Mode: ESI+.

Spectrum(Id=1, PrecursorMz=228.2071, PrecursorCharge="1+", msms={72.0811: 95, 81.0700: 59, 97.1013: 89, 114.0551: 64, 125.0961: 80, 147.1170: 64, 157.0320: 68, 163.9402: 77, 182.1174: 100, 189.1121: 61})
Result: Best ion formula, uncertain: C12H26N3O+. This spectrum alone may not be enough to confirm it. Eluted at 193 s.

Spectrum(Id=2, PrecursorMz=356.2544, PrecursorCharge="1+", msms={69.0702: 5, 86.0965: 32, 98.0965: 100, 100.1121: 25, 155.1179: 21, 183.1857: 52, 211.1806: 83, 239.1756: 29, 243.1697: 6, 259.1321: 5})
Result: Best ion formula, uncertain: C18H34N3O4+. (p = 0.70). Eluted at 194 s.
Assigned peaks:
  243.1697: C12H23N2O3+
  239.1756: C13H23N2O2+
  211.1806: C12H23N2O+
  183.1857: C11H23N2+
  155.1179: C8H15N2O+
  100.1121: C6H14N+
  98.0965: C6H12N+
  86.0965: C5H12N+
  69.0702: C5H9+

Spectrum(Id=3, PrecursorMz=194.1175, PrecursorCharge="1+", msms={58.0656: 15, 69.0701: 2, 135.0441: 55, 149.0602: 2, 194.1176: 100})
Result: Tentatively (4-carboxyphenyl)methyl-trimethylazanium, C[N+](C)(C)Cc1ccc(C(=O)O)cc1 (C11H16NO2, [M]+). (p = 0.57). Eluted at 193 s.
Assigned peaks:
  194.1176: C11H16NO2+ precursor
  135.0441: C8H7O2+
  58.0656: C3H8N+
Structure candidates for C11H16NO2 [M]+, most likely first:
  (4-carboxyphenyl)methyl-trimethylazanium, C[N+](C)(C)Cc1ccc(C(=O)O)cc1: 0.57
  (3-carboxyphenyl)methyl-trimethylazanium, C[N+](C)(C)Cc1cccc(C(=O)O)c1: 0.06
  other: 0.37

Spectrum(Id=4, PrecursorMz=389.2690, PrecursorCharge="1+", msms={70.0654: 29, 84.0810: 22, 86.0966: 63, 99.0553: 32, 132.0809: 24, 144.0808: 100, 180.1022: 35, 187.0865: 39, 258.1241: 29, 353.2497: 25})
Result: Fragments with one fitting formula: 144.0808 C10H10N+, 132.0809 C9H10N+, 99.0553 C4H7N2O+, 86.0966 C5H12N+, 84.0810 C5H10N+, 70.0654 C4H8N+. Often a marker: 86.0966 (leucine or isoleucine immonium), 84.0810 (lysine or pipecolate immonium), 70.0654 (proline immonium); isomers are possible. No formula scored well. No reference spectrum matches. Eluted at 192 s.

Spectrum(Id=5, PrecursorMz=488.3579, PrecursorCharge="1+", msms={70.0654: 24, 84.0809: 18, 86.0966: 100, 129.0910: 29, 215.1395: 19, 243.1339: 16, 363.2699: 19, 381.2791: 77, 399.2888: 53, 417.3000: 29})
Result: Best ion formula, uncertain: C26H50NO7+. (p = 0.78). Eluted at 195 s.
Assigned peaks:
  417.3000: C26H41O4+
  399.2888: C26H39O3+
  129.0910: C7H13O2+

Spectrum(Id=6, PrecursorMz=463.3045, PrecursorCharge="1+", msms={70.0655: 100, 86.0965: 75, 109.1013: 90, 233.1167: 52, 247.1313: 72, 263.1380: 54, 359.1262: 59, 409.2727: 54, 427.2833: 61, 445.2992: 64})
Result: Losses from the precursor: 2 H2O to 427.2833, 3 H2O to 409.2727. Fragments with one fitting formula: 109.1013 C8H13+, 86.0965 C5H12N+, 70.0655 C4H8N+. Often a marker: 86.0965 (leucine or isoleucine immonium), 70.0655 (proline immonium); isomers are possible. No formula scored well. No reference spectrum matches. Eluted at 192 s.

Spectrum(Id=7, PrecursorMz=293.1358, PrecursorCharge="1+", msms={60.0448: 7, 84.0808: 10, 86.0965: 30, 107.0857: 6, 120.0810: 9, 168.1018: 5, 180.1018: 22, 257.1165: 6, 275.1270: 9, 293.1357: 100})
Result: Fragments with one fitting formula: 120.0810 C8H10N+, 107.0857 C8H11+, 86.0965 C5H12N+, 84.0808 C5H10N+, 60.0448 C2H6NO+. Often a marker: 120.0810 (phenylalanine immonium), 86.0965 (leucine or isoleucine immonium), 84.0808 (lysine or pipecolate immonium); isomers are possible. No formula scored well. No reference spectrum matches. Eluted at 193 s.

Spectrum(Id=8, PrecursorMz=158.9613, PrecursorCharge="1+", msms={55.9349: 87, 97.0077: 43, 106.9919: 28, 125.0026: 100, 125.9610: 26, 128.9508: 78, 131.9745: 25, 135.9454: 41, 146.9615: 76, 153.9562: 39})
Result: Reads as inorganic or metal-containing ion. (p = 0.80). Eluted at 193 s.

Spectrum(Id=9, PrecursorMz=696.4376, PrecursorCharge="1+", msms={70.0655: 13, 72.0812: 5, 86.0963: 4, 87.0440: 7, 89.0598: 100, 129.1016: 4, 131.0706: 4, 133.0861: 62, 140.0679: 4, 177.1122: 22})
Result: [M+NH4]+ of C30H62O16, probably HO-PEG15-OH, OCCOCCOCCOCCOCCOCCOCCOCCOCCOCCOCCOCCOCCOCCOCCO. (p = 0.87). Eluted at 192 s.
Assigned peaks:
  177.1122: C8H17O4+ (piece *CCOCCOCCOCCO)
  133.0861: C6H13O3+ (piece *CCOCCOCCO)
  131.0706: C6H11O3+
  89.0598: C4H9O2+ (piece *CCOCCO)
  87.0440: C4H7O2+
Structure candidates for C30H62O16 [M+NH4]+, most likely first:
  HO-PEG15-OH, OCCOCCOCCOCCOCCOCCOCCOCCOCCOCCOCCOCCOCCOCCOCCO: 0.87
  other: 0.13

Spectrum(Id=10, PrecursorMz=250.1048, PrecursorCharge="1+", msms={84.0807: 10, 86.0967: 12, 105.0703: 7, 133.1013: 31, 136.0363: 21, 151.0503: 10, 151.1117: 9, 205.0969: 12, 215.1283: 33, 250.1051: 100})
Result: Best ion formula, uncertain: C11H17NNaO4+. (p = 0.73). Eluted at 191 s.
Assigned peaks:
  250.1051: C11H17NNaO4+ precursor
  151.1117: C10H15O+
  136.0363: C5H7NNaO2+
  133.1013: C10H13+
  105.0703: C8H9+
  86.0967: C5H12N+
  84.0807: C5H10N+

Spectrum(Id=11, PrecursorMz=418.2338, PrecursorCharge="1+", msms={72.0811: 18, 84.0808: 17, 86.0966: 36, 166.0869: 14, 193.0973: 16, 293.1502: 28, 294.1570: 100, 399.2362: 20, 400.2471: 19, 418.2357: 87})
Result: Fragments with one fitting formula: 166.0869 C9H12NO2+, 86.0966 C5H12N+, 84.0808 C5H10N+, 72.0811 C4H10N+. Often a marker: 86.0966 (leucine or isoleucine immonium), 84.0808 (lysine or pipecolate immonium); isomers are possible. Ranked ion formulas (unconfirmed): C22H32N3O5+, score 0.13. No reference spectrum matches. Eluted at 195 s.

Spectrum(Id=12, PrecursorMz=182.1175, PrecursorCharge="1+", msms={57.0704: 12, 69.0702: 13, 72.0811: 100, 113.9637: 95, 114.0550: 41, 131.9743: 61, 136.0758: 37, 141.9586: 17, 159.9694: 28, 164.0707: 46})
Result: Composition C10H16NO2+; not identified further. May be an in-source fragment. Much of the strong signal is not assigned to this ion. Eluted at 191 s.

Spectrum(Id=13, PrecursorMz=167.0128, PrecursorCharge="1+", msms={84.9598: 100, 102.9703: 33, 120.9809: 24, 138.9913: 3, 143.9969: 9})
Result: Reads as inorganic or metal-containing ion. (p = 0.80). Eluted at 190 s.

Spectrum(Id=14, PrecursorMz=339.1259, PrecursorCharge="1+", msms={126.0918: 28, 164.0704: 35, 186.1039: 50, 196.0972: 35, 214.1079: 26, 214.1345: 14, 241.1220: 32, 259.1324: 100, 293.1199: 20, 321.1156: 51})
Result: Losses from the precursor: H2O to 321.1156, CH2O2 to 293.1199. Fragments with one fitting formula: 126.0918 C7H12NO+. No formula scored well. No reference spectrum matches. Eluted at 195 s.

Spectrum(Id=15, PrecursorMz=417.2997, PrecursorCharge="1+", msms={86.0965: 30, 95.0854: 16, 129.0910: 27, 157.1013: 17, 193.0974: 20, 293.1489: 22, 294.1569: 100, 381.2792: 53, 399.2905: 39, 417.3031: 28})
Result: Losses from the precursor: H2O to 399.2905, 2 H2O to 381.2792. Fragments with one fitting formula: 157.1013 C12H13+, 129.0910 C7H13O2+, 95.0854 C7H11+, 86.0965 C5H12N+. Often a marker: 86.0965 (leucine or isoleucine immonium); isomers are possible. No formula scored well. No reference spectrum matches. Eluted at 194 s.

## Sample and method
Sample origin: Rattus norvegicus
Mass spectrometer: maXis
Study design: Fecal metabolomics of male F344 rats fed a control diet or a prebiotic Test diet, sampled at postnatal days 70 and 91. Some rats were exposed to inescapable tail shock stress before the second sampling. The study asks whether diet and stress change the fecal metabolome.
Method: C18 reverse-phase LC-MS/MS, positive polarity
Material: feces
Study: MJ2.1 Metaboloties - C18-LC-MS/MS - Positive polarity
Keywords: MJ2.1 metabolites
